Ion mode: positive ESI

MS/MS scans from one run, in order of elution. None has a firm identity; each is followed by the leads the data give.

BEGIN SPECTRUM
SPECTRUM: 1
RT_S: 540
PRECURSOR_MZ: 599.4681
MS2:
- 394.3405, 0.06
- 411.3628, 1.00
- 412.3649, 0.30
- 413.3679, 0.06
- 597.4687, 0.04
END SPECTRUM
Composition C38H63O5+; not identified further. This scan alone may not settle the call.

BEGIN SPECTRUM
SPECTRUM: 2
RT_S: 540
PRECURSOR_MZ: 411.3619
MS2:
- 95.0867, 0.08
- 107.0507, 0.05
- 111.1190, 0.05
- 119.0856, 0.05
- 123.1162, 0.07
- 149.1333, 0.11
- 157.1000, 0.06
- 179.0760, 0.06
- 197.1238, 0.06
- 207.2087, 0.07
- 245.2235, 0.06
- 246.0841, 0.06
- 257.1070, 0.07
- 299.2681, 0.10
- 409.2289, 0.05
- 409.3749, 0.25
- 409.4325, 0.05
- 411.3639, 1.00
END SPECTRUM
Fragments with one fitting formula: 157.1000 C12H13+, 123.1162 C9H15+, 119.0856 C9H11+.

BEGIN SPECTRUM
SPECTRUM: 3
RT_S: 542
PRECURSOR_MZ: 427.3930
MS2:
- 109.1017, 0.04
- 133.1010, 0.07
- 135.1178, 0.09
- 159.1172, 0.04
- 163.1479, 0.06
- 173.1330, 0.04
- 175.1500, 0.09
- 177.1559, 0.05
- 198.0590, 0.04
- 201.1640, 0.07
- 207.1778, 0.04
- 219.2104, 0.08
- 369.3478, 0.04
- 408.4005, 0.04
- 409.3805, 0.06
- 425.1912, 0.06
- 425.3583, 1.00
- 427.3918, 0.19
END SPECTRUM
Best ion formula, uncertain: C30H51O+. Much of the strong signal is not assigned to this ion.

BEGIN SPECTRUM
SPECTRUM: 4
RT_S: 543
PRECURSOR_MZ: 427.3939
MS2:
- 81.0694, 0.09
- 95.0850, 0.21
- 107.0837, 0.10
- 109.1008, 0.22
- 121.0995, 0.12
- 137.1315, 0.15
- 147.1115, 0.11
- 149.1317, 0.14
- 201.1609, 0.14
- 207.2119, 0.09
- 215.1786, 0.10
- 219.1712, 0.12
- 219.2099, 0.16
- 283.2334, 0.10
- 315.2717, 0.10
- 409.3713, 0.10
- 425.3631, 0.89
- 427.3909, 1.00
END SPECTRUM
Best ion formula, uncertain: C30H51O+.

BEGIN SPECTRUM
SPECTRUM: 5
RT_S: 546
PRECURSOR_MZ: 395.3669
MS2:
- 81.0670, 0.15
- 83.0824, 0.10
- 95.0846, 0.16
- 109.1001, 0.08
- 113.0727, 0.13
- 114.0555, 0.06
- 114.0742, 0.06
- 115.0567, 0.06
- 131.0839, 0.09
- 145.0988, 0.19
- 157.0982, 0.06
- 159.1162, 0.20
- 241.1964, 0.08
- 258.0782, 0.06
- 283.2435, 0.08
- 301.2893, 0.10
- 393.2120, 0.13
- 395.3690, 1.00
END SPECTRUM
Fragments with one fitting formula: 159.1162 C12H15+, 109.1001 C8H13+, 95.0846 C7H11+.

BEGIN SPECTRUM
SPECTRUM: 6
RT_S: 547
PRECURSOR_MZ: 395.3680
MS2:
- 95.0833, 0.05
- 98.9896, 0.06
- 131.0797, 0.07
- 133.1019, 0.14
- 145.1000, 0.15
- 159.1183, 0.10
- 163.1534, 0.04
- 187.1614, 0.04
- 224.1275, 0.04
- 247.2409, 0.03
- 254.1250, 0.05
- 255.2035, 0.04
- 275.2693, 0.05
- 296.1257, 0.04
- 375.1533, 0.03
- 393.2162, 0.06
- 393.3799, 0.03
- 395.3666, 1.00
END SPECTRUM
Composition C29H47+; not identified further. This scan alone may not settle the call.

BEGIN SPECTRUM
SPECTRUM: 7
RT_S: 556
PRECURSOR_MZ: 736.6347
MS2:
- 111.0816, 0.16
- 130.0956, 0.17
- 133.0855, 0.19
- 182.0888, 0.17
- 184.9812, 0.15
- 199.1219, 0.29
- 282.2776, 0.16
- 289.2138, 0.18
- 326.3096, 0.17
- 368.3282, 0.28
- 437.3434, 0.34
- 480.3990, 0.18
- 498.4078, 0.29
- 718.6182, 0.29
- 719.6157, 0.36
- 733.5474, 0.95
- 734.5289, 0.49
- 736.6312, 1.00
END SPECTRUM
Mass differences fit H2O to 718.6182. Fragments with one fitting formula: 133.0855 C6H13O3+. Often a marker: 133.0855 (polyethylene glycol unit); isomers are possible.

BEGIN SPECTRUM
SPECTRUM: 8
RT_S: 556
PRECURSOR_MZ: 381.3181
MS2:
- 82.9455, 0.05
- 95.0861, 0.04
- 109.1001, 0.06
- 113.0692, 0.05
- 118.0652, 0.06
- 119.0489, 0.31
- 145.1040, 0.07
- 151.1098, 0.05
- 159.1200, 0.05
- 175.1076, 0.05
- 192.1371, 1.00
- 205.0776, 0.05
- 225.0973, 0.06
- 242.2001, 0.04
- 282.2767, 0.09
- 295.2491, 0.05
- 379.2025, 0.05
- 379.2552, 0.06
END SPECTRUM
Fragments with one fitting formula: 118.0652 C8H8N+, 109.1001 C8H13+.
